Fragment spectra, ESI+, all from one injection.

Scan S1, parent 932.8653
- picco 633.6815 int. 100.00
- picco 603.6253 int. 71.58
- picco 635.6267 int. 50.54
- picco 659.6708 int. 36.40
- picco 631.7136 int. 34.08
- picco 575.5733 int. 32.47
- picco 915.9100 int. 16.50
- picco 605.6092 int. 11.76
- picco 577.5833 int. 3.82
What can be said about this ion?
Best ion formula, uncertain: C59H114NO6+. It comes off at 1771 s.
Peaks: 659.6708: C45H87O2+ | 631.7136: C45H91+

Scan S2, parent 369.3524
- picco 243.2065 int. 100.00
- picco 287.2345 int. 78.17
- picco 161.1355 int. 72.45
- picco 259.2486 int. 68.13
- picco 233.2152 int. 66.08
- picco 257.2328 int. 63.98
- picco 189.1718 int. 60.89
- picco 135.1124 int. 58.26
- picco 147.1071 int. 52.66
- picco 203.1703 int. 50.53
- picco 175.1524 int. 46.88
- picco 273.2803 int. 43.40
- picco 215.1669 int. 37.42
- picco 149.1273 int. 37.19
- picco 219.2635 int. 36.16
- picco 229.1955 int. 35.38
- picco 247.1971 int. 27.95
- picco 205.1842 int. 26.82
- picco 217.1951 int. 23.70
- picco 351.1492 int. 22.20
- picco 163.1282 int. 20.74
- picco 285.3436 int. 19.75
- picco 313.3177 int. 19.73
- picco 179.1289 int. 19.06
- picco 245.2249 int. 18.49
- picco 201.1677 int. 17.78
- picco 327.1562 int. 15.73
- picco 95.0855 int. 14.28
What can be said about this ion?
Best ion formula, uncertain: C27H45+. A better scan would help confirm this. Much of the strong signal is not assigned to this ion. It comes off at 1778 s.

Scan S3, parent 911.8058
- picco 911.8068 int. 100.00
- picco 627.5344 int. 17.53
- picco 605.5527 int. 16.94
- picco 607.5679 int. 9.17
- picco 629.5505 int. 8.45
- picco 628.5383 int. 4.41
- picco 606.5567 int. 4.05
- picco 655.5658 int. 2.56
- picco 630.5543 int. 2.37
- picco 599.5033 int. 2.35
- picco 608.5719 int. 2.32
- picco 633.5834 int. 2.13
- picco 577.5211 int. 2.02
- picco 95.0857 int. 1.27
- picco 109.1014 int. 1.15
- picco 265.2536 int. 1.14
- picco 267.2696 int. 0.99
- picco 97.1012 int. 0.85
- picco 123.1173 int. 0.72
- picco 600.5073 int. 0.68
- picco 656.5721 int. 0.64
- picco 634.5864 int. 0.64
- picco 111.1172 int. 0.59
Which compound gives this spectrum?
Ion C57H108NaO6+, likely [M+Na]+ of C57H108O6; structure open. It comes off at 1775 s.
Peaks: 911.8068: C57H108NaO6+ precursor | 655.5658: C41H76NaO4+ | 627.5344: C39H72NaO4+ | 605.5527: C39H73O4+ | 599.5033: C37H68NaO4+ | 267.2696: C18H35O+ | 265.2536: C18H33O+ | 123.1173: C9H15+ | 109.1014: C8H13+ | 97.1012: C7H13+ | 95.0857: C7H11+

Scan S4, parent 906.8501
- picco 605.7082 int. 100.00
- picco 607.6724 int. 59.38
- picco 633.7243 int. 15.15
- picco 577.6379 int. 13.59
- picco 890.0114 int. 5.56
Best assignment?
Best ion formula, uncertain: C57H112NO6+. A better scan would help confirm this. It comes off at 1774 s.

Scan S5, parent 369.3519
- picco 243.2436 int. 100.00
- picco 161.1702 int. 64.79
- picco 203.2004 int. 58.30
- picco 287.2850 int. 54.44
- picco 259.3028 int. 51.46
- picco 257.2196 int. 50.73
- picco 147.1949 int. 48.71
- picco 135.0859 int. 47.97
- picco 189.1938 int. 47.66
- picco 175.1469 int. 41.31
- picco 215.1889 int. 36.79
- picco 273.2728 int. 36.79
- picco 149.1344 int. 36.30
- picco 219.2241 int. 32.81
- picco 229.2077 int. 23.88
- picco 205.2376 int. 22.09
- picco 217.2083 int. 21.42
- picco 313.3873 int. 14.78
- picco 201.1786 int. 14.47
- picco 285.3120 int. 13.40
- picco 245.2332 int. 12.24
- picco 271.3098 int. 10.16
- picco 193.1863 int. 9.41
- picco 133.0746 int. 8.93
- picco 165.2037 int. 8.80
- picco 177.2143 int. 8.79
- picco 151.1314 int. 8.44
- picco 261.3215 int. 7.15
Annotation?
Best ion formula, uncertain: C27H45+. A better scan would help confirm this. Much of the strong signal is not assigned to this ion. It comes off at 1768 s.

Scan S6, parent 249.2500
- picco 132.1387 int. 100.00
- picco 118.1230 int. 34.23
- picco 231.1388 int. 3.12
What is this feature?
No confident formula. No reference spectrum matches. It comes off at 1783 s.

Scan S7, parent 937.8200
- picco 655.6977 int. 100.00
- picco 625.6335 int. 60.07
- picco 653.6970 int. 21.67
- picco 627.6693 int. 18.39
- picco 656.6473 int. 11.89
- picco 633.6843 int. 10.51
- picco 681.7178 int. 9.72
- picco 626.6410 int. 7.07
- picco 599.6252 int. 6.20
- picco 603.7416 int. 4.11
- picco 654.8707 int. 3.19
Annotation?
Composition C59H110NaO6+; not identified further. A better scan would help confirm this. It comes off at 1766 s.

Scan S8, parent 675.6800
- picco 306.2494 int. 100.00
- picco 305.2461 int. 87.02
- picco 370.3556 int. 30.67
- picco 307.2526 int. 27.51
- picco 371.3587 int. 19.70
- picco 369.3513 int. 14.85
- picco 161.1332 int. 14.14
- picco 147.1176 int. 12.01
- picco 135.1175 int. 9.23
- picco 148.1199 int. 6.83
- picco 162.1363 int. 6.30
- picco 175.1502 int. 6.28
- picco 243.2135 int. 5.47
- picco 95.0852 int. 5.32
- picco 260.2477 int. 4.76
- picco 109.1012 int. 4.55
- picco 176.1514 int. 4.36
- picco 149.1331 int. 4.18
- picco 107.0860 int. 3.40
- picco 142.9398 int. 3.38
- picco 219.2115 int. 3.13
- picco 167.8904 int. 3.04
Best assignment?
Low-mass fragments fit 161.1332 C12H17+, 147.1176 C11H15+, 135.1175 C10H15+, 95.0852 C7H11+. No confident formula. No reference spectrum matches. It comes off at 1753 s.

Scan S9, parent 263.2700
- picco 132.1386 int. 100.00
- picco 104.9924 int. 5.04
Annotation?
Best ion formula, uncertain: C14H35N2O2+. It comes off at 1772 s.
Peaks: 132.1386: C7H18NO+ (C7H17NO lost)

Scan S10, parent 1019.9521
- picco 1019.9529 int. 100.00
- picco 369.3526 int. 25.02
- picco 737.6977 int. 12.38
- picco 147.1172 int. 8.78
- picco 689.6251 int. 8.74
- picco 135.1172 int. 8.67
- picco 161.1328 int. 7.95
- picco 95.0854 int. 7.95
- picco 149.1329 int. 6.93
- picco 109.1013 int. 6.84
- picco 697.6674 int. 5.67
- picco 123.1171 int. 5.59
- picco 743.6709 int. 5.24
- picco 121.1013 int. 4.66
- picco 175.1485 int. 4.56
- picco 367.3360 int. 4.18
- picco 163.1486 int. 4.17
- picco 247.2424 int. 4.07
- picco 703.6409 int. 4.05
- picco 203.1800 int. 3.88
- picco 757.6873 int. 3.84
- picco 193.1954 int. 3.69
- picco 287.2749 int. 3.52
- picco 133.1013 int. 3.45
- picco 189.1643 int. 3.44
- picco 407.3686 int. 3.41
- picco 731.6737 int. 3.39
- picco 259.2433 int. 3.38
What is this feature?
Best ion formula, uncertain: C72H123O2+. It comes off at 1755 s.
Peaks: 1019.9529: C72H123O2+ precursor | 757.6873: C53H89O2+ | 743.6709: C52H87O2+ | 737.6977: C54H89+ | 731.6737: C51H87O2+ | 703.6409: C49H83O2+ | 697.6674: C51H85+ | 689.6251: C48H81O2+ | 407.3686: C30H47+ | 369.3526: C27H45+ | 367.3360: C27H43+ | 287.2749: C21H35+ | 259.2433: C19H31+ | 247.2424: C18H31+ | 203.1800: C15H23+ | 193.1954: C14H25+ | 189.1643: C14H21+ | 175.1485: C13H19+ | 163.1486: C12H19+ | 161.1328: C12H17+ | 149.1329: C11H17+ | 147.1172: C11H15+ | 135.1172: C10H15+ | 133.1013: C10H13+ | 123.1171: C9H15+ | 121.1013: C9H13+ | 109.1013: C8H13+ | 95.0854: C7H11+
Structure candidates for C72H122O2 [M+H]+, most likely first: CC(C)CCCC(C)C1CCC2C3CC=C4CC(CCCCCCCCC=CCCCCCCCC(=O)OC5CCC6(C)C(=CCC7C6CCC6(C)C(C(C)CCCC(C)C)CCC76)C5)CCC4(C)C3CCC12C, p=40% | other, p=60%

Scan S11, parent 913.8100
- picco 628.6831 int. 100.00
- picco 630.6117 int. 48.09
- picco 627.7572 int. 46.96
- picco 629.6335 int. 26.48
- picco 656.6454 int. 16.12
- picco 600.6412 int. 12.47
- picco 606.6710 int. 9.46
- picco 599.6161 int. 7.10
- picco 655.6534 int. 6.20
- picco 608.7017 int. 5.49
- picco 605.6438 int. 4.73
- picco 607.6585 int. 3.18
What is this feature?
Best ion formula, uncertain: C57H108NaO6+. What was isolated is the M+2 isotope of that ion. It comes off at 1769 s.

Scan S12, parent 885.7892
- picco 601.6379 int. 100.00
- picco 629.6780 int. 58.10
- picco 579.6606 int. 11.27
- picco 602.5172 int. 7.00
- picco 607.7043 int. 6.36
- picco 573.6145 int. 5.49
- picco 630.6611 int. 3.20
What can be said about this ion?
Composition C55H106NaO6+; not identified further. A better scan would help confirm this. It comes off at 1767 s.

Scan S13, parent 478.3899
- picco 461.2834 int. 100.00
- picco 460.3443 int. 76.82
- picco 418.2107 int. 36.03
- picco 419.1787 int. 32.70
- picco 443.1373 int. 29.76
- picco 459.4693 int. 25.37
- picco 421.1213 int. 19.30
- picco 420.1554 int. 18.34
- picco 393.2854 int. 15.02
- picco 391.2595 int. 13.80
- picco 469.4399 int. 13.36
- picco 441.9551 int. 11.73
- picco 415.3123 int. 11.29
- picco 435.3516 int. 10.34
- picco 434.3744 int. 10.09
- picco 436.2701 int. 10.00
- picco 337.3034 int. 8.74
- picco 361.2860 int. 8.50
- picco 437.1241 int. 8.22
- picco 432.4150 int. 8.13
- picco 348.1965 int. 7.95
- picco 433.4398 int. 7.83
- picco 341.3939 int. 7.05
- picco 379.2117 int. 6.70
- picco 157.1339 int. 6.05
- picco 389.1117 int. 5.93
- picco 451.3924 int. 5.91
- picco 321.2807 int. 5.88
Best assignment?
Best ion formula, uncertain: C29H52NO4+. A better scan would help confirm this. It comes off at 1783 s.

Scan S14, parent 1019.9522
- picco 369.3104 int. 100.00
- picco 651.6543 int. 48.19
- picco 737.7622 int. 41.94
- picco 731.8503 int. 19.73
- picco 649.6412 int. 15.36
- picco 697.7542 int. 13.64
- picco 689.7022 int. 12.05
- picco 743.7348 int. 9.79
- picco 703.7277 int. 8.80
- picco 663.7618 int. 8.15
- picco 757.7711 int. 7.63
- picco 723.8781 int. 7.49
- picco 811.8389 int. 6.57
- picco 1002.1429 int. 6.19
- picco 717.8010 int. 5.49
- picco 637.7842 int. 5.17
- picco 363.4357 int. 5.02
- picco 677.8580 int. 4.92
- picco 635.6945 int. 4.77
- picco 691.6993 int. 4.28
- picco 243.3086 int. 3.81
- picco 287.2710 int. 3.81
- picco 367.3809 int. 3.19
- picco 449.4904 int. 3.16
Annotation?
Best ion formula, uncertain: C72H123O2+. A better scan would help confirm this. Much of the strong signal is not assigned to this ion. It comes off at 1765 s.

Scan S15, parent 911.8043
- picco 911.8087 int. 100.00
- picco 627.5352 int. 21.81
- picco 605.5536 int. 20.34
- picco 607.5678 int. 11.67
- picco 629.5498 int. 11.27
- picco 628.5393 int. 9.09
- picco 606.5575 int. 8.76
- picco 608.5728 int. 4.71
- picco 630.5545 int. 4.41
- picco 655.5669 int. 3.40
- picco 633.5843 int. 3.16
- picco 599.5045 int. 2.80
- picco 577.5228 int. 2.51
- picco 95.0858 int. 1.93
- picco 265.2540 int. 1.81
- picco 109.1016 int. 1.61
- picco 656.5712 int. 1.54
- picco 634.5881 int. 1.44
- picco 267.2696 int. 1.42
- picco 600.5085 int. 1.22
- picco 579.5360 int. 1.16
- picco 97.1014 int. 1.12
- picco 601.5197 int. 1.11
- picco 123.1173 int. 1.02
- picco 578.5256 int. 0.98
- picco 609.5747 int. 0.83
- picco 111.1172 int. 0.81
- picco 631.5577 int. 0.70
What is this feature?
Ion C57H108NaO6+, likely [M+Na]+ of C57H108O6; structure open. Class: Glycerolipids. It comes off at 1764 s.
Peaks: 911.8087: C57H108NaO6+ precursor | 655.5669: C41H76NaO4+ | 633.5843: C41H77O4+ | 627.5352: C39H72NaO4+ | 605.5536: C39H73O4+ | 599.5045: C37H68NaO4+ | 577.5228: C37H69O4+ | 267.2696: C18H35O+ | 265.2540: C18H33O+ | 123.1173: C9H15+ | 109.1016: C8H13+ | 97.1014: C7H13+ | 95.0858: C7H11+

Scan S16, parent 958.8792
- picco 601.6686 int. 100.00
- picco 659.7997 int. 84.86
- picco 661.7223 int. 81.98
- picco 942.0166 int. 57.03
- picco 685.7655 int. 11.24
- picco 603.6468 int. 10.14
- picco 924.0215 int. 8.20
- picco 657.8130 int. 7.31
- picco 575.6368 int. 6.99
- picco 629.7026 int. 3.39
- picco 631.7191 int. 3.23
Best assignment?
Ion C61H116NO6+, likely [M+NH4]+ of C61H112O6; structure open. It comes off at 1769 s.
Peaks: 661.7223: C46H93O+ | 603.6468: C42H83O+ | 601.6686: C43H85+

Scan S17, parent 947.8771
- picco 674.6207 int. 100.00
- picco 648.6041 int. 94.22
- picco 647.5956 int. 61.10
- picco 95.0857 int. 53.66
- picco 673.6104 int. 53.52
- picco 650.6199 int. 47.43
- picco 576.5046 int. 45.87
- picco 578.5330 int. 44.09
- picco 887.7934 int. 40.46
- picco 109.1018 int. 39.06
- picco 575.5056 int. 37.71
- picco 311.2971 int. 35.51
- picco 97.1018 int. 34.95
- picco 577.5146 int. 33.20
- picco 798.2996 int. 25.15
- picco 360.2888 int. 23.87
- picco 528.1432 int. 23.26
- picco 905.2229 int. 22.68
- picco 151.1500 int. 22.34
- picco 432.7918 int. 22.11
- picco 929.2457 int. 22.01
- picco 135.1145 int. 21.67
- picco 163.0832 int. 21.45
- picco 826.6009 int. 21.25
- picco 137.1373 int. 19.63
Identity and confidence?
Best ion formula, uncertain: C59H115N2O6+. A better scan would help confirm this. It comes off at 1770 s.
Peaks: 887.7934: C56H105NO6+• | 577.5146: C32H69N2O6+ | 575.5056: C37H67O4+ | 360.2888: C23H38NO2+ | 109.1018: C8H13+ | 97.1018: C7H13+ | 95.0857: C7H11+

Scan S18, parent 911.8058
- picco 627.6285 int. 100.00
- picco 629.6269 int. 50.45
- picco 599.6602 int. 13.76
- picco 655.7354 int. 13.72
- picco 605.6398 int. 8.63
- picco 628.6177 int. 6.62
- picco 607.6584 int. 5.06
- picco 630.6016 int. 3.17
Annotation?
Ion C57H108NaO6+, likely [M+Na]+ of C57H108O6; structure open. Class: Glycerolipids. A better scan would help confirm this. It comes off at 1775 s.
Peaks: 629.6269: C43H81O2+ | 627.6285: C40H83O4+

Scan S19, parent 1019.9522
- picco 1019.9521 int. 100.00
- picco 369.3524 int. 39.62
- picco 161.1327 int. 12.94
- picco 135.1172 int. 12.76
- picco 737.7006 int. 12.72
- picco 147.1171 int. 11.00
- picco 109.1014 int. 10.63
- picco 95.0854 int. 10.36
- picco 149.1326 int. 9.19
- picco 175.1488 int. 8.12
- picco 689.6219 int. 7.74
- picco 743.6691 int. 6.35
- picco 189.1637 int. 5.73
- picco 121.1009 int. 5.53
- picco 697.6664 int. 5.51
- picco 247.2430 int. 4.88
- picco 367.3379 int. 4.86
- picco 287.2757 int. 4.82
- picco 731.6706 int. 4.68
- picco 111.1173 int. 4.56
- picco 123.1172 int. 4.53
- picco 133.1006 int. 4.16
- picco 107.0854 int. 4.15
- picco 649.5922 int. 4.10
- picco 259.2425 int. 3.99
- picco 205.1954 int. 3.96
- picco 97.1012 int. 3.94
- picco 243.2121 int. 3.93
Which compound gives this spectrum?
Ion C72H123O2+, likely [M+H]+ of C72H122O2; structure open. A better scan would help confirm this. It comes off at 1764 s.
Peaks: 1019.9521: C72H123O2+ precursor | 743.6691: C52H87O2+ | 737.7006: C54H89+ | 731.6706: C51H87O2+ | 697.6664: C51H85+ | 689.6219: C48H81O2+ | 649.5922: C45H77O2+ | 369.3524: C27H45+ | 367.3379: C27H43+ | 259.2425: C19H31+ | 247.2430: C18H31+ | 243.2121: C18H27+ | 205.1954: C15H25+ | 189.1637: C14H21+ | 175.1488: C13H19+ | 161.1327: C12H17+ | 149.1326: C11H17+ | 147.1171: C11H15+ | 135.1172: C10H15+ | 133.1006: C10H13+ | 123.1172: C9H15+ | 121.1009: C9H13+ | 111.1173: C8H15+ | 109.1014: C8H13+ | 107.0854: C8H11+ | 97.1012: C7H13+ | 95.0854: C7H11+
Structure candidates for C72H122O2 [M+H]+, most likely first: CC(C)CCCC(C)C1CCC2C3CC=C4CC(CCCCCCCCC=CCCCCCCCC(=O)OC5CCC6(C)C(=CCC7C6CCC6(C)C(C(C)CCCC(C)C)CCC76)C5)CCC4(C)C3CCC12C, p=25% | other, p=75%

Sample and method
Mass spectrometer: LTQ Velos ETD
Study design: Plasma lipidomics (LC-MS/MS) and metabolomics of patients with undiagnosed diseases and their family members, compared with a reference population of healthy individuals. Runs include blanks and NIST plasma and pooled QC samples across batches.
Method: LC-MS/MS lipidomics, positive mode
Run type: pooled QC
Data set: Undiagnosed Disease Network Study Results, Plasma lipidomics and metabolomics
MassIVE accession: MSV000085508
